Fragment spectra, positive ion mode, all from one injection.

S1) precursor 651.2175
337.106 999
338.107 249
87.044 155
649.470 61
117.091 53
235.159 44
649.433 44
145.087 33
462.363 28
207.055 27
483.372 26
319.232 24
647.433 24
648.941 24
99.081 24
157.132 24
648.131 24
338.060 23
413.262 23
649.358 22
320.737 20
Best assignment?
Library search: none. No formula scored well. By mass alone: 117.091 C6H13O2+, 87.044 C4H7O2+. RT 8.3 min.

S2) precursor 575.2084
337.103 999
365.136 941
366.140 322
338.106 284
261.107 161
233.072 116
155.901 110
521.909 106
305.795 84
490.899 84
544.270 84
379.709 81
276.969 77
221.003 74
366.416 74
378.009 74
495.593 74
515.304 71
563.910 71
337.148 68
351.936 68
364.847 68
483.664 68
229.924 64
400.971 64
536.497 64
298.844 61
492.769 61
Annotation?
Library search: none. Tentative formulas, best first: C24H35N2O14+ (score 0.11, explains 52%). RT 12.8 min.

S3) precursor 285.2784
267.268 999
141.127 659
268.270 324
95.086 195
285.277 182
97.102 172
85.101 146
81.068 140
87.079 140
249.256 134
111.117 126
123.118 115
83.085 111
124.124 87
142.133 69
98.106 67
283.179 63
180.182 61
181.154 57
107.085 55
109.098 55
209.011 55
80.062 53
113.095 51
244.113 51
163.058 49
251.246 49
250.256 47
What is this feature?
Ion C18H37O2+, likely [M+H]+ of C18H36O2; structure open. RT 6.8 min.
Ranked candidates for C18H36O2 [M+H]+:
octadec-9-ene-1,12-diol, CCCCCCC(O)CC=CCCCCCCCCO, p=4%
3-hydroxyoctadecan-2-one, CCCCCCCCCCCCCCCC(O)C(C)=O, p=4%
10-hydroxyoctadecan-9-one, CCCCCCCCC(=O)C(O)CCCCCCCC, p=3%
other, p=89%
Peak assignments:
285.277 C18H37O2+ precursor
267.268 C18H35O+ (loss of H2O)
249.256 C18H33+ (loss of 2 H2O)
141.127 C9H17O+
123.118 C9H15+
113.095 C7H13O+
111.117 C8H15+
107.085 C8H11+
97.102 C7H13+
95.086 C7H11+
87.079 C5H11O+
85.101 C6H13+
83.085 C6H11+

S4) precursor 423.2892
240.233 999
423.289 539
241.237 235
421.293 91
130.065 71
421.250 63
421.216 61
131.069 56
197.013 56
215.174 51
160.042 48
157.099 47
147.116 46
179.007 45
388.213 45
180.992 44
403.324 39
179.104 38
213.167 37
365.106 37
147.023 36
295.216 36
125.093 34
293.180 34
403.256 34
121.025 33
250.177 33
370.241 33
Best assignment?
Ion formula probably C20H43N2O5S+. RT 4.5 min.

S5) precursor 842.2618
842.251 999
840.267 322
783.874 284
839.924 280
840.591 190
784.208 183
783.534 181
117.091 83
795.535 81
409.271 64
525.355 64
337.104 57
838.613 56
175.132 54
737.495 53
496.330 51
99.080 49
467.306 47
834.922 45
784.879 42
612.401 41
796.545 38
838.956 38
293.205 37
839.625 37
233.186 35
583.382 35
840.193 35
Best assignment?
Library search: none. No formula scored well. By mass alone: 117.091 C6H13O2+, 99.080 C6H11O+. RT 9.9 min.

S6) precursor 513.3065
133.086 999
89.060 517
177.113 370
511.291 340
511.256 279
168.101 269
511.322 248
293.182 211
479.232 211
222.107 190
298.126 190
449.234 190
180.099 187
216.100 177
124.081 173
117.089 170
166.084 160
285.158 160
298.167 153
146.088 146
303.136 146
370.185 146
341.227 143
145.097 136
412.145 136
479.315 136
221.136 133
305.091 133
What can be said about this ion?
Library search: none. No formula scored well. By mass alone: 145.097 C6H13N2O2+, 133.086 C6H13O3+, 89.060 C4H9O2+. RT 3.7 min.

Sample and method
Species: Homo sapiens
Mass spectrometer: maXis
Material: feces
Title: Danone fermentation study
Tags: fecal, fermentation, fermented foods
